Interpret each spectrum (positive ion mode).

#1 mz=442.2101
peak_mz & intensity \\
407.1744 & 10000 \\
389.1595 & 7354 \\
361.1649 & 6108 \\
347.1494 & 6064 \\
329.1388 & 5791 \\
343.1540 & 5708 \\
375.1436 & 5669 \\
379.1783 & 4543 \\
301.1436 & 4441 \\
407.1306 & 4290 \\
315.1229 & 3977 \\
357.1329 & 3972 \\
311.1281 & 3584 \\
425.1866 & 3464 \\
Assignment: Ion C21H32NO9+, likely [M+NH4]+ of C21H28O9; structure open. Observed at 240 s.
Peak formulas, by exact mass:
- 389.1595 C21H25O7+ (2 H2O + NH3 lost)
- 375.1436 C20H23O7+ (CH9NO2 lost)
- 361.1649 C20H25O6+ (CH7NO3 lost)
- 357.1329 C20H21O6+ (CH11NO3 lost)
- 347.1494 C19H23O6+ (C2H9NO3 lost)
- 343.1540 C20H23O5+ (CH9NO4 lost)
- 329.1388 C19H21O5+ (C2H11NO4 lost)
- 315.1229 C18H19O5+ (C3H13NO4 lost)
- 311.1281 C19H19O4+ (C2H13NO5 lost)
- 301.1436 C18H21O4+ (C3H11NO5 lost)

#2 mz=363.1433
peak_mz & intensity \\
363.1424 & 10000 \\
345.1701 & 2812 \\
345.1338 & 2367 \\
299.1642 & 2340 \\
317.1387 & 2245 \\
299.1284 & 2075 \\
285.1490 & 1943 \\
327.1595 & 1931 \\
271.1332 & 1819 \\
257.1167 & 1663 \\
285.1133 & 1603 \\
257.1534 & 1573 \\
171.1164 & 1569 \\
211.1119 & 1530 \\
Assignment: Ion C19H23O7+, likely [M+H]+ of C19H22O7; structure open. Observed at 241 s.
Peak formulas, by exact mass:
- 363.1424 C19H23O7+ precursor
- 345.1338 C19H21O6+ (H2O lost)
- 317.1387 C18H21O5+ (CH2O2 lost)
- 299.1284 C18H19O4+ (CH2O2 + H2O lost)
- 285.1490 C18H21O3+ (CH2O4 lost)
- 285.1133 C17H17O4+ (C2H6O3 lost)
- 271.1332 C17H19O3+ (C2H4O4 lost)
- 257.1534 C17H21O2+ (C2H2O5 lost)
- 257.1167 C16H17O3+ (C3H6O4 lost)
- 211.1119 C15H15O+ (C4H8O6 lost)
- 171.1164 C13H15+ (C6H8O7 lost)

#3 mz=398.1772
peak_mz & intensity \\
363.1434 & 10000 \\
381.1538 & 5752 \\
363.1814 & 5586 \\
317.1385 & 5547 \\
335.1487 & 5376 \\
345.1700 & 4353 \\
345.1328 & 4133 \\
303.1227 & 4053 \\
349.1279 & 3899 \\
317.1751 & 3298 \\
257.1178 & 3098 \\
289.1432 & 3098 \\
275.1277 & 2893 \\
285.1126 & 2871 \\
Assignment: Unassigned. Observed at 246 s.

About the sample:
Source given for the study: environmental samples
Acquired on: Q Exactive
Extract: solid phase extraction (PPL), methanol
Method: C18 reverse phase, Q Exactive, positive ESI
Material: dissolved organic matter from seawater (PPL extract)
Study: Lab ETNP 2017 and 2018
Repository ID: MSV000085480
